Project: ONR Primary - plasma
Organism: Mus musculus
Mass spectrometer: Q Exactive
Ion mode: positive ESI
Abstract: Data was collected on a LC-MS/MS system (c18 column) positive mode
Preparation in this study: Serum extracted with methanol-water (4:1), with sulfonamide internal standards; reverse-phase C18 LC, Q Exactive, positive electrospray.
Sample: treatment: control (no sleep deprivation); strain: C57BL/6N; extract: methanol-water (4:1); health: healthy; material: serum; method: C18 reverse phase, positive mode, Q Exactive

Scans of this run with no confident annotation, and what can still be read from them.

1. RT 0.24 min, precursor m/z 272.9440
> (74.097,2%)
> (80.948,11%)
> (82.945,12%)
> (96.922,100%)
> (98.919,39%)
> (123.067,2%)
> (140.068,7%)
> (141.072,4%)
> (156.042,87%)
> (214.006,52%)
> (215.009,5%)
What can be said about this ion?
Likely inorganic or metal-containing ion. (p = 0.80)

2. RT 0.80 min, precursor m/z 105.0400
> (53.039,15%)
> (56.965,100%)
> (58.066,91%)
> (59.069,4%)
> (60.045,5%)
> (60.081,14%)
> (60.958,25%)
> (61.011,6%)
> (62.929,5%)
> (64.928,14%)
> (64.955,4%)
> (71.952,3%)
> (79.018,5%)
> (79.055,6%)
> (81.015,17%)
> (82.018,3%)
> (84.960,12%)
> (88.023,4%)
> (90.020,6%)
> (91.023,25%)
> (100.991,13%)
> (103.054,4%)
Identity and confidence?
Formula: undetermined. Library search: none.

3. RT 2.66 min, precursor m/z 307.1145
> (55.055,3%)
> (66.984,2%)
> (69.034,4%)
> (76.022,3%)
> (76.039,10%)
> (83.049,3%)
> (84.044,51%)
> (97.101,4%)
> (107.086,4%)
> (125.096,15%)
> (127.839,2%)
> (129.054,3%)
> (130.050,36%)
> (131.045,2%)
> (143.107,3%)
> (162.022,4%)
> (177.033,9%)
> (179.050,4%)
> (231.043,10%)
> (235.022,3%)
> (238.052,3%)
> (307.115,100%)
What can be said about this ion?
Low-mass fragments fit 143.107 C8H15O2+, 130.050 C5H8NO3+, 129.054 C6H9O3+, 125.096 C8H13O+, 107.086 C8H11+, 97.101 C7H13+, 84.044 C4H6NO+, 83.049 C5H7O+, 76.039 C2H6NO2+, 69.034 C4H5O+, 55.055 C4H7+. Often a marker: 84.044 (glutamate or glutamine fragment); isomers are possible. Formula candidates: C12H23N2O3S2+ (score 0.43, explains 83%). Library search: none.

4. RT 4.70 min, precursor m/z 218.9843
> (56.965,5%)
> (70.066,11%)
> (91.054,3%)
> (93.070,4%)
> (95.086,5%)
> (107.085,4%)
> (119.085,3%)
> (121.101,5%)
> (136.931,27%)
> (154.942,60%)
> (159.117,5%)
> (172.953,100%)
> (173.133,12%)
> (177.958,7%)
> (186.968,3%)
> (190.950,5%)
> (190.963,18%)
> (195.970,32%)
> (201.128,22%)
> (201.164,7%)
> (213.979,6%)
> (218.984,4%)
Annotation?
Likely inorganic or metal-containing ion. (p = 0.80)

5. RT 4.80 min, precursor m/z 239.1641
> (57.070,12%) "C4H9+"
> (67.055,28%) "C5H7+"
> (69.070,26%) "C5H9+"
> (81.070,46%) "C6H9+"
> (89.060,26%)
> (93.070,26%) "C7H9+"
> (95.085,100%) "C7H11+"
> (105.070,14%) "C8H9+"
> (107.086,10%) "C8H11+"
> (109.101,30%) "C8H13+"
> (121.101,12%) "C9H13+"
> (123.117,12%) "C9H15+"
> (133.101,14%) "C10H13+"
> (175.148,15%) "C13H19+ (loss of CH2O2 + H2O)"
> (178.123,12%)
> (193.158,39%) "C13H21O+ (loss of CH2O2)"
> (199.028,40%)
> (203.178,11%)
> (217.038,64%)
> (221.154,54%) "C14H21O2+ (loss of H2O)"
> (235.048,15%)
> (239.164,23%) "precursor"
Best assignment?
Ion formula C14H23O3+; adduct and structure open. A better scan would help confirm this. (p = 0.98)

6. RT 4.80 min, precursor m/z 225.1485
> (55.055,5%) "C4H7+"
> (57.070,5%) "C4H9+"
> (67.055,4%) "C5H7+"
> (69.070,4%) "C5H9+"
> (81.070,8%) "C6H9+"
> (83.085,8%) "C6H11+"
> (84.960,4%)
> (93.070,4%) "C7H9+"
> (95.086,8%) "C7H11+"
> (97.101,4%) "C7H13+"
> (100.112,10%)
> (101.950,3%)
> (105.070,4%) "C8H9+"
> (109.101,6%) "C8H13+"
> (111.044,4%) "C6H7O2+"
> (147.117,4%) "C11H15+ (loss of C2H6O3)"
> (156.975,6%)
> (161.132,9%) "C12H17+ (loss of CH2O2 + H2O)"
> (179.143,10%) "C12H19O+ (loss of CH2O2)"
> (201.974,5%)
> (207.138,10%) "C13H19O2+ (loss of H2O)"
> (225.149,100%) "precursor"
Best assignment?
Likely formula C13H20O3 ([M+H]+, ion C13H21O3+). (p = 0.82)

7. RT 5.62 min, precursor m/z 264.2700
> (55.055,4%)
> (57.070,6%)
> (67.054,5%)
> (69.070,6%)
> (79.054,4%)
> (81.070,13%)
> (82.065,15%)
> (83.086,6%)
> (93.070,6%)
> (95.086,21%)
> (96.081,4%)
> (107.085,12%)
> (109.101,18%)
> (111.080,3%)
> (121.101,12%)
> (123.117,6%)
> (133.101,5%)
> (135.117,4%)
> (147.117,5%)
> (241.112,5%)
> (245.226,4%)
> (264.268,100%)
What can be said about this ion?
Low-mass fragments fit 135.117 C10H15+, 123.117 C9H15+, 121.101 C9H13+, 109.101 C8H13+, 107.085 C8H11+, 96.081 C6H10N+, 95.086 C7H11+, 93.070 C7H9+, 83.086 C6H11+, 82.065 C5H8N+, 81.070 C6H9+, 79.054 C6H7+, 69.070 C5H9+, 67.054 C5H7+, 57.070 C4H9+, 55.055 C4H7+. Formula: undetermined. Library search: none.

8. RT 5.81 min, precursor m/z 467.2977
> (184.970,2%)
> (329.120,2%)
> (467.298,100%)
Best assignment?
Ion formula probably C24H44NaO7+. Another ion of the same compound would help confirm this.

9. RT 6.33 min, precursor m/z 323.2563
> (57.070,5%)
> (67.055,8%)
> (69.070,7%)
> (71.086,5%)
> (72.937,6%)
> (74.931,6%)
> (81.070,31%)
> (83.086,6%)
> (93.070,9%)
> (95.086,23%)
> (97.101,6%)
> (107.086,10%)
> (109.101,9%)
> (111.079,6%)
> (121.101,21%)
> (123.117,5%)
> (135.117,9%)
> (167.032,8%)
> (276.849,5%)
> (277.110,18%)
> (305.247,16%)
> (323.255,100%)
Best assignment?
Precursor loses H2O to 305.247. Low-mass fragments fit 123.117 C9H15+, 121.101 C9H13+, 109.101 C8H13+, 107.086 C8H11+, 97.101 C7H13+, 95.086 C7H11+, 93.070 C7H9+, 83.086 C6H11+, 81.070 C6H9+, 71.086 C5H11+, 69.070 C5H9+, 67.055 C5H7+, 57.070 C4H9+. Formula: undetermined. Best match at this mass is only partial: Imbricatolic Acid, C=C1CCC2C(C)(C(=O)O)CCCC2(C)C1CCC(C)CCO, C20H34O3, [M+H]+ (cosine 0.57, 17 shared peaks).

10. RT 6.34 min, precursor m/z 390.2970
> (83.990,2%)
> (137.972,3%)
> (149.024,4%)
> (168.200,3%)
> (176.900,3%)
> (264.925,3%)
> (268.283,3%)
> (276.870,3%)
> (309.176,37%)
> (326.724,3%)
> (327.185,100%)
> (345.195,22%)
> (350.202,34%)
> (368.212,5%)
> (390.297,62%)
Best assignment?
Ion formula probably C22H41NNaO3+. Another ion of the same compound would help confirm this. Some main peaks are unassigned, so the spectrum may be mixed.

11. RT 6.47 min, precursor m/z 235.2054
> (57.070,25%) "C4H9+"
> (67.054,27%) "C5H7+"
> (71.952,12%)
> (81.070,50%) "C6H9+"
> (93.070,15%) "C7H9+"
> (95.085,56%) "C7H11+"
> (107.086,23%) "C8H11+"
> (109.101,25%) "C8H13+"
> (119.085,27%) "C9H11+"
> (121.101,29%) "C9H13+"
> (130.989,12%)
> (133.065,63%)
> (133.101,25%) "C10H13+"
> (135.117,26%) "C10H15+"
> (147.117,25%) "C11H15+ (loss of C5H12O)"
> (161.132,23%) "C12H17+ (loss of C4H10O)"
> (188.923,14%)
> (193.930,33%)
> (211.941,31%)
> (213.011,45%)
> (217.195,47%) "C16H25+ (loss of H2O)"
> (235.205,100%) "precursor"
What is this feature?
Ion formula C16H27O+; adduct and structure open. (p = 0.99)

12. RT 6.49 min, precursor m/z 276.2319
> (57.070,19%) "C4H9+"
> (69.070,28%) "C5H9+"
> (81.070,24%) "C6H9+"
> (93.070,26%) "C7H9+"
> (95.086,23%) "C7H11+"
> (99.987,38%)
> (105.070,48%) "C8H9+"
> (119.086,100%) "C9H11+"
> (121.101,25%) "C9H13+"
> (131.085,21%) "C10H11+"
> (133.101,52%) "C10H13+"
> (135.117,25%) "C10H15+"
> (145.101,41%) "C11H13+"
> (147.117,44%) "C11H15+"
> (159.117,71%) "C12H15+"
> (161.132,37%) "C12H17+"
> (173.132,47%) "C13H17+"
> (185.132,23%)
> (213.079,20%)
> (241.195,51%) "C18H25+ (loss of H2O + NH3)"
> (259.205,54%) "C18H27O+ (loss of NH3)"
> (276.232,49%) "precursor"
Identity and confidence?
Ion formula probably C18H30NO+. (p = 0.78)

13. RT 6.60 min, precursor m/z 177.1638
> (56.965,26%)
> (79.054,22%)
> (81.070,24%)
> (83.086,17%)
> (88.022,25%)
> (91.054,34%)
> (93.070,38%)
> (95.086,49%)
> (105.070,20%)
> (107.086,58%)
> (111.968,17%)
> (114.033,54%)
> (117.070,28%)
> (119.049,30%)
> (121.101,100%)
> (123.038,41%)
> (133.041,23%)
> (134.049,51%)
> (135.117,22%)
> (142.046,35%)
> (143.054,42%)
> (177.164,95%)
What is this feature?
Ion formula C13H21+; adduct and structure open.

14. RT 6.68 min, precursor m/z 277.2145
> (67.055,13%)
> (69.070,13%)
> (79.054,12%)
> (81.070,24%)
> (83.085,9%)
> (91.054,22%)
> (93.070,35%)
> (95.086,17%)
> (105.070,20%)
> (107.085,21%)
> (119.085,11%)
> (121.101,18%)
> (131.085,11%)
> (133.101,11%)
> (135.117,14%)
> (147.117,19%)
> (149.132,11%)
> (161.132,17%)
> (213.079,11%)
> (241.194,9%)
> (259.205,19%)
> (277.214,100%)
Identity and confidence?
Precursor loses H2O to 259.205, 2 H2O to 241.194. Low-mass fragments fit 161.132 C12H17+, 149.132 C11H17+, 147.117 C11H15+, 135.117 C10H15+, 133.101 C10H13+, 131.085 C10H11+, 121.101 C9H13+, 119.085 C9H11+, 107.085 C8H11+, 105.070 C8H9+, 95.086 C7H11+, 93.070 C7H9+, 91.054 C7H7+, 83.085 C6H11+, 81.070 C6H9+, 79.054 C6H7+, 69.070 C5H9+, 67.055 C5H7+. Often a marker: 91.054 (benzyl or tropylium); isomers are possible. Formula: undetermined. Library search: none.

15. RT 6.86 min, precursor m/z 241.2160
> (55.055,27%) "C4H7+"
> (57.070,50%) "C4H9+"
> (67.055,25%) "C5H7+"
> (69.070,79%) "C5H9+"
> (71.049,18%) "C4H7O+"
> (71.086,26%) "C5H11+"
> (81.070,40%) "C6H9+"
> (83.086,67%) "C6H11+"
> (93.070,22%) "C7H9+"
> (95.086,50%) "C7H11+"
> (97.101,49%) "C7H13+"
> (107.085,18%) "C8H11+"
> (109.101,35%) "C8H13+"
> (121.101,26%) "C9H13+"
> (123.117,24%) "C9H15+"
> (135.117,38%)
> (149.133,27%)
> (168.108,21%)
> (179.114,100%)
> (200.201,34%)
> (205.195,41%) "C15H25+ (loss of 2 H2O)"
> (223.206,23%) "C15H27O+ (loss of H2O)"
What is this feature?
Ion formula C15H29O2+; adduct and structure open. (p = 1.00)

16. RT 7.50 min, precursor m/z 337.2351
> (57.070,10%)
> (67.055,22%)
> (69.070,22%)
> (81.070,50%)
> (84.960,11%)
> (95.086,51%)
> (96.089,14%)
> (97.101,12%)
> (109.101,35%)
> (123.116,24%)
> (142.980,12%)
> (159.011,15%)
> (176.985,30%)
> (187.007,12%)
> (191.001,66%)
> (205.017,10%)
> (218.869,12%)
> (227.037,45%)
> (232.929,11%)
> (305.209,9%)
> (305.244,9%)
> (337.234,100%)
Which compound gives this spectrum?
Ion formula probably C18H34NaO4+. Another ion of the same compound would help confirm this.

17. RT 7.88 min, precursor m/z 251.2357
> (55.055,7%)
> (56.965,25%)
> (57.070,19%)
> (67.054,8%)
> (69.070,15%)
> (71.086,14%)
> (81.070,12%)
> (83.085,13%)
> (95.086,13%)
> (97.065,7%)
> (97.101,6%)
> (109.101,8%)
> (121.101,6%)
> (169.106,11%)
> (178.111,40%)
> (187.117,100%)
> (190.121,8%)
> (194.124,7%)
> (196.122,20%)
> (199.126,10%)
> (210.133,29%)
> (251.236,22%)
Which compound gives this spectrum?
Ion formula probably C17H31O+. A better scan would help confirm this. Some main peaks are unassigned, so the spectrum may be mixed.

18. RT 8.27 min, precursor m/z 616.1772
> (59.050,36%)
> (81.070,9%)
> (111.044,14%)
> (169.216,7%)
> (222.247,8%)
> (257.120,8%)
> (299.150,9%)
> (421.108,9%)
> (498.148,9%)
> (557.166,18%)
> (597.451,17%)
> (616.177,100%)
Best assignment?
Low-mass fragments fit 111.044 C6H7O2+, 81.070 C6H9+, 59.050 C3H7O+. Formula: undetermined. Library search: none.

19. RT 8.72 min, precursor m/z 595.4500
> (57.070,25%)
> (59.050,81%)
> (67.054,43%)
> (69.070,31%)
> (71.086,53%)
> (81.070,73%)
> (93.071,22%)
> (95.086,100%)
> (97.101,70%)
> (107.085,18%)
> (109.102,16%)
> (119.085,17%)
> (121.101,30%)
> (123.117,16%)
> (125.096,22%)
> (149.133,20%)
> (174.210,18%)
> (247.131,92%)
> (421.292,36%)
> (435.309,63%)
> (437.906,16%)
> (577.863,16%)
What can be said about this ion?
Low-mass fragments fit 149.133 C11H17+, 125.096 C8H13O+, 123.117 C9H15+, 121.101 C9H13+, 119.085 C9H11+, 109.102 C8H13+, 107.085 C8H11+, 97.101 C7H13+, 95.086 C7H11+, 81.070 C6H9+, 71.086 C5H11+, 69.070 C5H9+, 67.054 C5H7+, 59.050 C3H7O+, 57.070 C4H9+. Formula: undetermined. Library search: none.

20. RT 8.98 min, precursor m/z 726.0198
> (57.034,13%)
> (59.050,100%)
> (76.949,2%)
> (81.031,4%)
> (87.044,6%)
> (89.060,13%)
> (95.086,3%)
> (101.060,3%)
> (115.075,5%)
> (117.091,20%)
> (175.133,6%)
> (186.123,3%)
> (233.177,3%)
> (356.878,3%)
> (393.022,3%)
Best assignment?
Low-mass fragments fit 117.091 C6H13O2+, 89.060 C4H9O2+, 87.044 C4H7O2+, 59.050 C3H7O+, 57.034 C3H5O+. Formula: undetermined. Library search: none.

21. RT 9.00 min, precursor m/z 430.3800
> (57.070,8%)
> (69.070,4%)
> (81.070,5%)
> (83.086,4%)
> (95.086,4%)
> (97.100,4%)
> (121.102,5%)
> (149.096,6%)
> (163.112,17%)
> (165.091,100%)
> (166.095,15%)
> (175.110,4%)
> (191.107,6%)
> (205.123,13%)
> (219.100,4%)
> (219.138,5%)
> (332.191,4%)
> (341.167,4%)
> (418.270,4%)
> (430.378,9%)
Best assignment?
Low-mass fragments fit 163.112 C11H15O+, 149.096 C10H13O+, 81.070 C6H9+, 57.070 C4H9+. Formula candidates: C25H53NO2P+ (score 0.11, explains 70%). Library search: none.

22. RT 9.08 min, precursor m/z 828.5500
> (59.050,45%) "C3H7O+"
> (67.055,10%) "C5H7+"
> (81.070,7%) "C6H9+"
> (86.097,58%) "C5H12N+"
> (87.044,6%) "C4H7O2+"
> (89.060,10%)
> (95.086,8%) "C7H11+"
> (104.927,6%)
> (105.070,6%) "C8H9+"
> (119.086,9%) "C9H11+"
> (146.982,100%) "C2H5NaO4P+"
> (645.487,29%)
Identity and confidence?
Likely formula C46H80NO8P ([M+Na]+, ion C46H80NNaO8P+). Likely class: Glycerophospholipids. (p = 0.82)
